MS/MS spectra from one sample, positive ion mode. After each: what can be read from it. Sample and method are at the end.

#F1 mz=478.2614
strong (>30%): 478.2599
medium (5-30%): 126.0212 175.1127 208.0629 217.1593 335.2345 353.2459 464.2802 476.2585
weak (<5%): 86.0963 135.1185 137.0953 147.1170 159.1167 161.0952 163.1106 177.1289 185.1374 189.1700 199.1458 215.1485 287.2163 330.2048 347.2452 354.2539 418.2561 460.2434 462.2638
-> Ion formula probably C26H40NO5S+. This scan alone may not settle the call. Eluted at 5.2 min.
Peaks: 86.0963: C5H12N+ | 126.0212: C2H8NO3S+ | 135.1185: C10H15+ | 137.0953: C9H13O+ | 147.1170: C11H15+ | 159.1167: C12H15+ | 161.0952: C11H13O+ | 163.1106: C11H15O+ | 175.1127: C12H15O+ | 177.1289: C12H17O+ | 185.1374: C11H21S+ | 215.1485: C12H23OS+ | 217.1593: C15H21O+ | 330.2048: C20H28NO3+ | 335.2345: C24H31O+ | 353.2459: C24H33O2+ | 418.2561: C24H36NO5+ loss of C2H4S | 478.2599: C26H40NO5S+ precursor

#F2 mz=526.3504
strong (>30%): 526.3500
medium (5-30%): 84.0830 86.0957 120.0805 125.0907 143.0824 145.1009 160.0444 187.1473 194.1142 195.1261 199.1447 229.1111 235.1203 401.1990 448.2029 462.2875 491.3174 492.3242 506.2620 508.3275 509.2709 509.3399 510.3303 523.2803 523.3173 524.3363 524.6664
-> Ion formula probably C32H48NO5+. Another ion of the same compound would help confirm this. Eluted at 5.1 min.

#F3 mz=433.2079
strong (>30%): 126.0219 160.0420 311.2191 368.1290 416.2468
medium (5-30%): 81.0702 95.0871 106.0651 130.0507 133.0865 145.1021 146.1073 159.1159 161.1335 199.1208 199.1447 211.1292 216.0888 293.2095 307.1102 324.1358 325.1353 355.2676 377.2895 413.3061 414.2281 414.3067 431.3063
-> Fragments with one fitting formula: 145.1021 C11H13+, 95.0871 C7H11+. Formula: undetermined. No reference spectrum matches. Eluted at 4.4 min.

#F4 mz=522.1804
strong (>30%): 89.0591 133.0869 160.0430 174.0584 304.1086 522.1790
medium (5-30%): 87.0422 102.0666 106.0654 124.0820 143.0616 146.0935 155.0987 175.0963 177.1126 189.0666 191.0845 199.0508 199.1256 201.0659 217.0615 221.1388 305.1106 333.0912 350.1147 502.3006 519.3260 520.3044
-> C26H28N5O5S+; most likely C26H27N5O5S as [M+H]+. No structure assigned. Eluted at 4.7 min.
Peaks: 102.0666: C3H8N3O+ | 106.0654: C7H8N+ | 143.0616: C9H7N2+ | 146.0935: C5H12N3O2+ | 160.0430: C6H10NO2S+ | 174.0584: C7H12NO2S+ | 189.0666: C10H9N2O2+ | 199.1256: C10H19N2S+ | 522.1790: C26H28N5O5S+ precursor
Structure candidates for C26H27N5O5S [M+H]+, most likely first: Cc1cc(NS(=O)(=O)c2ccc(NC(=O)C(CC(C)C)N3C(=O)c4ccccc4C3=O)cc2)nc(C)n1 0.38 | other 0.62

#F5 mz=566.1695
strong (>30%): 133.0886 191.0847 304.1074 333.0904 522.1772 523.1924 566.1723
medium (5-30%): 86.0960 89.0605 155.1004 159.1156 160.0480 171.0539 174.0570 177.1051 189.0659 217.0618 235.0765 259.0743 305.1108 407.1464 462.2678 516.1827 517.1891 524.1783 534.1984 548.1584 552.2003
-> C27H28N5O7S+; most likely C27H27N5O7S as [M+H]+. No structure assigned. This scan alone may not settle the call. Eluted at 4.6 min.
Peaks: 86.0960: C5H12N+ | 159.1156: C12H15+ | 177.1051: C7H17N2OS+ | 189.0659: C10H9N2O2+ | 522.1772: C26H28N5O5S+ loss of CO2 | 534.1984: C27H28N5O7+ loss of S | 548.1584: C27H26N5O6S+ loss of H2O | 566.1723: C27H28N5O7S+ precursor

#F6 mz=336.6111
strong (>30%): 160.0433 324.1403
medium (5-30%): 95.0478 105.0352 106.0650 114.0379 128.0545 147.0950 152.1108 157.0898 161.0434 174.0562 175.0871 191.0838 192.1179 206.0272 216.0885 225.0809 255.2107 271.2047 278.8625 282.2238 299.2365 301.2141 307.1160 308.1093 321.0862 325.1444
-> Formula: undetermined. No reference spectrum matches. Eluted at 4.6 min.

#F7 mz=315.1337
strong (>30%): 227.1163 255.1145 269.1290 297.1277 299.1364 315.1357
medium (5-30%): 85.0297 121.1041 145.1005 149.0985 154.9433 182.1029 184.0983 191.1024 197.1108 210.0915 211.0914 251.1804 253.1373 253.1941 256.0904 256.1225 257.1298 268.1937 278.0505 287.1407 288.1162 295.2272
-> C17H19N2O4+; most likely C17H18N2O4 as [M+H]+. No structure assigned. Eluted at 4.5 min.

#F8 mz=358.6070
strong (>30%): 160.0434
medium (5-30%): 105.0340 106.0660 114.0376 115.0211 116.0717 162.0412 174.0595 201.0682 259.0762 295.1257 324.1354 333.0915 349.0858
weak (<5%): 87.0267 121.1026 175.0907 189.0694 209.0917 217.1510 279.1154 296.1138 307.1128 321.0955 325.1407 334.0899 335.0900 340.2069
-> Fragments with one fitting formula: 116.0717 C5H10NO2+, 106.0660 C7H8N+. Formula: undetermined. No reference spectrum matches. Eluted at 4.5 min.

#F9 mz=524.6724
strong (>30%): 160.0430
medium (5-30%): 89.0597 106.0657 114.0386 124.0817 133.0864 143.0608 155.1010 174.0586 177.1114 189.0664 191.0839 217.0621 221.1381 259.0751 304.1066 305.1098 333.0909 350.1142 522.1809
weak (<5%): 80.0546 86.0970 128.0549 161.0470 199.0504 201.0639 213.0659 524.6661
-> Fragments with one fitting formula: 106.0657 C7H8N+, 89.0597 C4H9O2+. Formula: undetermined. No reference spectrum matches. Eluted at 4.7 min.

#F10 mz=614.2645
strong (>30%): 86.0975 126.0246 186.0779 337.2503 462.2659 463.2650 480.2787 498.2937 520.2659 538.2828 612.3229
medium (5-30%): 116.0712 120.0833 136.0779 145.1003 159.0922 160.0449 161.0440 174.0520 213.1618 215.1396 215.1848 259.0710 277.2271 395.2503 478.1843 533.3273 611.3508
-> Fragments with one fitting formula: 116.0712 C5H10NO2+, 86.0975 C5H12N+. Formula: undetermined. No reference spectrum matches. Eluted at 4.7 min.

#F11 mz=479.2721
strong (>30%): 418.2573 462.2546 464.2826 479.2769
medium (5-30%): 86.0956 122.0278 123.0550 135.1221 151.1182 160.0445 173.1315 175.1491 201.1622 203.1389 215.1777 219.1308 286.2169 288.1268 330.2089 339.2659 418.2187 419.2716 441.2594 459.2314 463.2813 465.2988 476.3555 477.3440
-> Fragments with one fitting formula: 86.0956 C5H12N+. Formula: undetermined. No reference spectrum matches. Eluted at 5.1 min.

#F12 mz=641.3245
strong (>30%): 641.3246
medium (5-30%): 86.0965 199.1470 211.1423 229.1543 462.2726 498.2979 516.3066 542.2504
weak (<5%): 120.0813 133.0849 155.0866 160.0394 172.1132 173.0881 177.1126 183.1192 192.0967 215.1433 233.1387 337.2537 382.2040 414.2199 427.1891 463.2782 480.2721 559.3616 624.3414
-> Fragments with one fitting formula: 120.0813 C8H10N+, 86.0965 C5H12N+. Formula: undetermined. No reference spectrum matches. Eluted at 4.2 min.

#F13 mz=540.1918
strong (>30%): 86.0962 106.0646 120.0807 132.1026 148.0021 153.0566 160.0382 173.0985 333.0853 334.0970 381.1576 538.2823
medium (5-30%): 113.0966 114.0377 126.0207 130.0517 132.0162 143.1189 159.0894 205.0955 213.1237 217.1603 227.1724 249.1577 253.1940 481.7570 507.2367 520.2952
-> Fragments with one fitting formula: 86.0962 C5H12N+. Formula: undetermined. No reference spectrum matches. Eluted at 4.0 min.

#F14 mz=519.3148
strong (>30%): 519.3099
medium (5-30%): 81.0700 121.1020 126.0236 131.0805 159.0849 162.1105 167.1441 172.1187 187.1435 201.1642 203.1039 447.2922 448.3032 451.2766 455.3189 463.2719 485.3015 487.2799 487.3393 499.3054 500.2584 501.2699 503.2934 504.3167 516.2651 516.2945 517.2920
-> Fragments with one fitting formula: 131.0805 C5H11N2O2+, 121.1020 C9H13+. Formula: undetermined. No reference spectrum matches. Eluted at 5.2 min.

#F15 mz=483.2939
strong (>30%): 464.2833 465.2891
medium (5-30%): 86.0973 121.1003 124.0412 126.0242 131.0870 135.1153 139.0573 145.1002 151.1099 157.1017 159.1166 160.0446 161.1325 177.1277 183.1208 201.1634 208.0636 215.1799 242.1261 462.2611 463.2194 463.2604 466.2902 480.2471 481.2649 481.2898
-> Fragments with one fitting formula: 86.0973 C5H12N+. Formula: undetermined. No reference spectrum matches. Eluted at 5.3 min.

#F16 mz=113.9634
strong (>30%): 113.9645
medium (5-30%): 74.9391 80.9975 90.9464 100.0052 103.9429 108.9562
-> Probably not a sample metabolite as such: iron adduct ion, FeC2H4NO+. This scan alone may not settle the call. Eluted at 5.0 min.

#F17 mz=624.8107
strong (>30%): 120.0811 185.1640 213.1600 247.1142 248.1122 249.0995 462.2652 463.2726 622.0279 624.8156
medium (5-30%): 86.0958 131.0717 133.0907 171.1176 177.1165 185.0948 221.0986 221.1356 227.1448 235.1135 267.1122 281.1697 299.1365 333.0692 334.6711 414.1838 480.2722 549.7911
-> Fragments with one fitting formula: 171.1176 C13H15+, 86.0958 C5H12N+. Formula: undetermined. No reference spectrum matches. Eluted at 4.5 min.

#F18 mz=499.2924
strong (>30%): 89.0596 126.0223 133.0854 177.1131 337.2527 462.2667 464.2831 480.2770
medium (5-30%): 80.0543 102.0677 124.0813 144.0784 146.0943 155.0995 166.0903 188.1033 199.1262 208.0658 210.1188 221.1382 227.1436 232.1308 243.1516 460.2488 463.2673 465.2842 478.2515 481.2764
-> [M+H-H2O]+ of C26H45NO7S; probably Taurocholic acid, CC(CCC(=O)NCCS(=O)(=O)O)C1CCC2C3C(O)CC4CC(O)CCC4(C)C3CC(O)C12C or a near isomer. What was isolated is the M+1 isotope of that ion. Eluted at 4.3 min.

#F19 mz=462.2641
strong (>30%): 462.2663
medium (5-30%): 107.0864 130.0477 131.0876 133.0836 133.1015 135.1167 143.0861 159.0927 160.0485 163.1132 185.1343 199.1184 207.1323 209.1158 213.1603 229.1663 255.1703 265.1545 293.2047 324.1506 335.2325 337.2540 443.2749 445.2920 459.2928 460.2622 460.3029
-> Ion formula probably C26H40NO4S+. This scan alone may not settle the call. Eluted at 4.5 min.

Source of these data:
Organism: Mus musculus
Instrument: maXis
Preparation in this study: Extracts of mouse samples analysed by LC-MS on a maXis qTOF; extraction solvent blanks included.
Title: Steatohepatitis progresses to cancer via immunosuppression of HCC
